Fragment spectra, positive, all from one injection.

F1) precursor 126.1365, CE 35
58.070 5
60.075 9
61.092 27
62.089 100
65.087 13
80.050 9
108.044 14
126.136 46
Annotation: Unassigned. RT 88 s.

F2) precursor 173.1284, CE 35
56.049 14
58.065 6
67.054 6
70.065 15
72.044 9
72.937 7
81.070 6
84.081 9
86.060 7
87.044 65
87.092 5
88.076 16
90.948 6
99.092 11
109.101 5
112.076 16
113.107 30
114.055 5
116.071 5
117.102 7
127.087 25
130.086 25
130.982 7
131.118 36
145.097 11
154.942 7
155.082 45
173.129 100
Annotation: Ion C8H17N2O2+, likely [M+H]+ of C8H16N2O2; structure open. Confidence 0.83. RT 89 s.
Fragment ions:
- 56.049 = C3H6N+
- 58.065 = C3H8N+
- 67.054 = C5H7+
- 70.065 = C4H8N+
- 72.044 = C3H6NO+
- 81.070 = C6H9+ loss of C2H8N2O2
- 84.081 = C5H10N+ loss of C3H7NO2
- 86.060 = C4H8NO+ loss of C4H9NO
- 87.044 = C4H7O2+ loss of C4H10N2
- 87.092 = C4H11N2+ loss of C4H6O2
- 88.076 = C4H10NO+ loss of C4H7NO
- 99.092 = C5H11N2+ loss of C3H6O2
- 112.076 = C6H10NO+ loss of C2H7NO
- 113.107 = C6H13N2+ loss of C2H4O2
- 114.055 = C5H8NO2+ loss of C3H9N
- 116.071 = C5H10NO2+ loss of C3H7N
- 117.102 = C5H13N2O+ loss of C3H4O
- 127.087 = C6H11N2O+ loss of C2H6O
- 130.086 = C6H12NO2+ loss of C2H5N
- 131.118 = C6H15N2O+ loss of C2H2O
- 145.097 = C6H13N2O2+ loss of C2H4
- 173.129 = precursor
Possible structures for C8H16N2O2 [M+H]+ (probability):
- 2-piperazin-1-ylethyl acetate, CC(=O)OCCN1CCNCC1 0.22
- 1-[4-(2-hydroxyethyl)piperazin-1-yl]ethanone, CC(=O)N1CCN(CCO)CC1 0.06
- something else 0.72

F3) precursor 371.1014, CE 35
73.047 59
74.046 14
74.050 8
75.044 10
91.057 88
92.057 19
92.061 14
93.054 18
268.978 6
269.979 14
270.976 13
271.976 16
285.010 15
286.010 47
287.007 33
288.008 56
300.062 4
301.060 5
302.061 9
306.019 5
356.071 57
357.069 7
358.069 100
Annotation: Likely metal adduct ion. Confidence 0.50. RT 89 s.

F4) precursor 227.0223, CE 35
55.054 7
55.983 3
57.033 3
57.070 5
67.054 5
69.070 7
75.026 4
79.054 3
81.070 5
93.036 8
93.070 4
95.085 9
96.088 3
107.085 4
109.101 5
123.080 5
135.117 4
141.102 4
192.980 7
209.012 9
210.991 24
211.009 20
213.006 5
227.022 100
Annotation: Mass differences fit H2O to 209.012. Fragments with one fitting formula: 79.054 C6H7+, 69.070 C5H9+, 67.054 C5H7+, 57.070 C4H9+, 57.033 C3H5O+, 55.054 C4H7+. RT 90 s.

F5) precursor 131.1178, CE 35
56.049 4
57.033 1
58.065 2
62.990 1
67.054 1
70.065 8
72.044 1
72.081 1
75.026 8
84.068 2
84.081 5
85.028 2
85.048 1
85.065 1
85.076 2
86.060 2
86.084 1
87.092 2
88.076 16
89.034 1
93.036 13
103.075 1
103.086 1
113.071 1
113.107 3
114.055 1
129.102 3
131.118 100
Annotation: [M+H]+ of C6H14N2O; probably 1-Piperazineethanol, OCCN1CCNCC1 or a near isomer. Class: Diazinanes. Confidence 0.83. RT 90 s.
Fragment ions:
- 56.049 = C3H6N+ loss of C3H9NO
- 57.033 = C3H5O+ loss of C3H10N2
- 58.065 = C3H8N+ loss of C3H7NO
- 67.054 = C5H7+ loss of CH8N2O
- 70.065 = C4H8N+ loss of C2H7NO
- 72.044 = C3H6NO+ loss of C3H9N
- 72.081 = C4H10N+ loss of C2H5NO
- 84.081 = C5H10N+ loss of CH5NO
- 85.065 = C5H9O+ loss of CH6N2
- 85.076 = C4H9N2+ loss of C2H6O
- 86.060 = C4H8NO+ loss of C2H7N
- 87.092 = C4H11N2+ loss of C2H4O
- 88.076 = C4H10NO+ loss of C2H5N
- 103.086 = C4H11N2O+ loss of C2H4
- 113.107 = C6H13N2+ loss of H2O
- 131.118 = precursor
Possible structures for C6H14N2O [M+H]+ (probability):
- 1-Piperazineethanol, OCCN1CCNCC1 0.28
- something else 0.72

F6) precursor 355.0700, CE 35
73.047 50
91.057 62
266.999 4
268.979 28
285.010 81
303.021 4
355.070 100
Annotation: Likely siloxane background ion. Confidence 0.95. RT 90 s.

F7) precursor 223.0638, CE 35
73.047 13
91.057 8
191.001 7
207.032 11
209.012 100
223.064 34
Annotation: Likely metal adduct ion. Confidence 0.55. RT 90 s.

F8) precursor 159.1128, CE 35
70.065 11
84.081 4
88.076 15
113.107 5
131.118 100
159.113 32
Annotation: Likely 4-(2-hydroxyethyl)piperazine-1-carbaldehyde, O=CN1CCN(CCO)CC1 (C7H14N2O2, [M+H]+). Class: Diazinanes. Confidence 0.73. RT 92 s.
Fragment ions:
- 70.065 = C4H8N+ loss of C3H7NO2
- 84.081 = C5H10N+ loss of C2H5NO2
- 88.076 = C4H10NO+ loss of C3H5NO
- 113.107 = C6H13N2+ loss of CH2O2
- 131.118 = C6H15N2O+ loss of CO
- 159.113 = precursor
Possible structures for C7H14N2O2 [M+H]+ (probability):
- 4-(2-hydroxyethyl)piperazine-1-carbaldehyde, O=CN1CCN(CCO)CC1 0.73
- 1-(2-hydroxyethyl)-3-methylpiperazin-2-one, CC1NCCN(CCO)C1=O 0.03
- something else 0.24

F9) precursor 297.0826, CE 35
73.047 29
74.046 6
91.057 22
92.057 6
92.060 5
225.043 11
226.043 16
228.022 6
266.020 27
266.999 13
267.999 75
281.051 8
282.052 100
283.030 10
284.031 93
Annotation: Likely metal adduct ion. Confidence 0.81. RT 92 s.

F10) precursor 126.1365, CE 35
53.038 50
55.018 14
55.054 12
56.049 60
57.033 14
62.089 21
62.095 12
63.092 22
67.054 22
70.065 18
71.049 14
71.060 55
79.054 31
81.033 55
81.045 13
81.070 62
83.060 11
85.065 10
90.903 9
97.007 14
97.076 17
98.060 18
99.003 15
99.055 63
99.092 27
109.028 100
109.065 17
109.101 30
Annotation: Not annotated. RT 92 s.

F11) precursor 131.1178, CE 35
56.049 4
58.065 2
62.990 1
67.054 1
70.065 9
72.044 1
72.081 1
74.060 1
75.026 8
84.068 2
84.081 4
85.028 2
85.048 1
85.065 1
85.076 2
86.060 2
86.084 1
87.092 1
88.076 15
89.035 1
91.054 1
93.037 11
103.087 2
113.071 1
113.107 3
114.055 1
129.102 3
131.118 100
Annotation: [M+H]+ of C6H14N2O; probably 1-Piperazineethanol, OCCN1CCNCC1 or a near isomer. Class: Diazinanes. Confidence 0.83. RT 93 s.
Fragment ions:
- 56.049 = C3H6N+ loss of C3H9NO
- 58.065 = C3H8N+ loss of C3H7NO
- 67.054 = C5H7+ loss of CH8N2O
- 70.065 = C4H8N+ loss of C2H7NO
- 72.044 = C3H6NO+ loss of C3H9N
- 72.081 = C4H10N+ loss of C2H5NO
- 74.060 = C3H8NO+ loss of C3H7N
- 84.081 = C5H10N+ loss of CH5NO
- 85.065 = C5H9O+ loss of CH6N2
- 85.076 = C4H9N2+ loss of C2H6O
- 86.060 = C4H8NO+ loss of C2H7N
- 87.092 = C4H11N2+ loss of C2H4O
- 88.076 = C4H10NO+ loss of C2H5N
- 103.087 = C4H11N2O+ loss of C2H4
- 113.107 = C6H13N2+ loss of H2O
- 131.118 = precursor
Possible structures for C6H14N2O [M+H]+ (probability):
- 1-Piperazineethanol, OCCN1CCNCC1 0.28
- something else 0.72

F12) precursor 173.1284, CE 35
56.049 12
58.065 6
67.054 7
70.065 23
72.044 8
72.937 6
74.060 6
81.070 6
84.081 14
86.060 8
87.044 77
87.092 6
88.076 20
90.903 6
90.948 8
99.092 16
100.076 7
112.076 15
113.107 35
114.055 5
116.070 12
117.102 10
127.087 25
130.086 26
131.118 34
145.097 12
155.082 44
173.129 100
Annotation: Ion C8H17N2O2+, likely [M+H]+ of C8H16N2O2; structure open. Confidence 0.83. RT 93 s.
Fragment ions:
- 56.049 = C3H6N+
- 58.065 = C3H8N+
- 67.054 = C5H7+
- 70.065 = C4H8N+
- 72.044 = C3H6NO+
- 74.060 = C3H8NO+ loss of C5H9NO
- 81.070 = C6H9+ loss of C2H8N2O2
- 84.081 = C5H10N+ loss of C3H7NO2
- 86.060 = C4H8NO+ loss of C4H9NO
- 87.044 = C4H7O2+ loss of C4H10N2
- 87.092 = C4H11N2+ loss of C4H6O2
- 88.076 = C4H10NO+ loss of C4H7NO
- 99.092 = C5H11N2+ loss of C3H6O2
- 100.076 = C5H10NO+ loss of C3H7NO
- 112.076 = C6H10NO+ loss of C2H7NO
- 113.107 = C6H13N2+ loss of C2H4O2
- 114.055 = C5H8NO2+ loss of C3H9N
- 116.070 = C5H10NO2+ loss of C3H7N
- 117.102 = C5H13N2O+ loss of C3H4O
- 127.087 = C6H11N2O+ loss of C2H6O
- 130.086 = C6H12NO2+ loss of C2H5N
- 131.118 = C6H15N2O+ loss of C2H2O
- 145.097 = C6H13N2O2+ loss of C2H4
- 173.129 = precursor
Possible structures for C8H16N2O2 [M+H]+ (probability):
- 2-piperazin-1-ylethyl acetate, CC(=O)OCCN1CCNCC1 0.22
- 1-[4-(2-hydroxyethyl)piperazin-1-yl]ethanone, CC(=O)N1CCN(CCO)CC1 0.06
- something else 0.72

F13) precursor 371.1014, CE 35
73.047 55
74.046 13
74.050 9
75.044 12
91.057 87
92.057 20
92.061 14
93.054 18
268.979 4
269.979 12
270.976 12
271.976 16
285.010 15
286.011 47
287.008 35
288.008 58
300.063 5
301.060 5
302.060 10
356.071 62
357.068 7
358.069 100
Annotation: Likely metal adduct ion. Confidence 0.50. RT 93 s.

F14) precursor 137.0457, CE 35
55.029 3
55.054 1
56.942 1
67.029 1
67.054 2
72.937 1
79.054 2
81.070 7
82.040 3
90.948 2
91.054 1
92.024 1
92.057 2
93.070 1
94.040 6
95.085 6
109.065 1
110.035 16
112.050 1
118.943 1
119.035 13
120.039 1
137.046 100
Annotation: [M+H]+ of C5H4N4O; probably Hypoxanthine, Oc1ncnc2nc[nH]c12 or a near isomer. Class: Imidazopyrimidines. Confidence 0.73. RT 94 s.
Fragment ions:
- 55.029 = C2H3N2+ loss of C3H2N2O
- 67.029 = C3H3N2+ loss of C2H2N2O
- 82.040 = C3H4N3+ loss of C2HNO
- 92.024 = C4H2N3+ loss of CH3NO
- 94.040 = C4H4N3+ loss of HNCO
- 110.035 = C4H4N3O+ loss of HCN
- 119.035 = C5H3N4+ loss of H2O
- 137.046 = precursor
Possible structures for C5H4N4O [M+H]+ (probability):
- Hypoxanthine, Oc1ncnc2nc[nH]c12 0.44
- something else 0.56

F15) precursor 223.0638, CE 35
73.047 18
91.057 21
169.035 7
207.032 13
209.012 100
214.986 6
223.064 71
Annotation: Likely metal adduct ion. Confidence 0.55. RT 94 s.

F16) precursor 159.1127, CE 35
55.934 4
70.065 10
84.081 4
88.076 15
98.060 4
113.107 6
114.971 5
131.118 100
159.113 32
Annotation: Likely 4-(2-hydroxyethyl)piperazine-1-carbaldehyde, O=CN1CCN(CCO)CC1 (C7H14N2O2, [M+H]+). Class: Diazinanes. Confidence 0.73. The spectrum may be mixed. RT 95 s.
Fragment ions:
- 70.065 = C4H8N+ loss of C3H7NO2
- 84.081 = C5H10N+ loss of C2H5NO2
- 88.076 = C4H10NO+ loss of C3H5NO
- 98.060 = C5H8NO+ loss of C2H7NO
- 113.107 = C6H13N2+ loss of CH2O2
- 131.118 = C6H15N2O+ loss of CO
- 159.113 = precursor
Possible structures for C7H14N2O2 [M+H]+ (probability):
- 4-(2-hydroxyethyl)piperazine-1-carbaldehyde, O=CN1CCN(CCO)CC1 0.73
- 1-(2-hydroxyethyl)-3-methylpiperazin-2-one, CC1NCCN(CCO)C1=O 0.03
- something else 0.24

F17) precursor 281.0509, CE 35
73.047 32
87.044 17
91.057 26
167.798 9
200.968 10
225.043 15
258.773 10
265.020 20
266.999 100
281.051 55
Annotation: Likely siloxane background ion. Confidence 0.95. RT 95 s.

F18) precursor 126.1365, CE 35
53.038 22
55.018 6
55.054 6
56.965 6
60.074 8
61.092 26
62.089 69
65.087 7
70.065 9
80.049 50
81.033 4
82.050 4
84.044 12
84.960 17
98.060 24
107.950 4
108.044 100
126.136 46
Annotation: No annotation. RT 96 s.

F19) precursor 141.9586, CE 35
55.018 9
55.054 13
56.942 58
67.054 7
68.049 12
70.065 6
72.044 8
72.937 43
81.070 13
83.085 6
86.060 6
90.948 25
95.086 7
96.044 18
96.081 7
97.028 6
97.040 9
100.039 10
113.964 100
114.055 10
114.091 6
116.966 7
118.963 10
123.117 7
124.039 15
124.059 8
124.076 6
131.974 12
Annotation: Probably not a sample metabolite as such: iron adduct ion, FeC3H4NO2+. Confidence 0.97. RT 96 s.

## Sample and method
Species: Homo sapiens
Instrument: Thermo Orbitrap Fusion Lumos Tribrid
Method: reversed-phase positive mode
Clinical group: leukemia
Material: pre-infusion CD19 CAR-T cells
Sample metadata: sample source: CAR-T cells; outcome: Short term responders
Dataset: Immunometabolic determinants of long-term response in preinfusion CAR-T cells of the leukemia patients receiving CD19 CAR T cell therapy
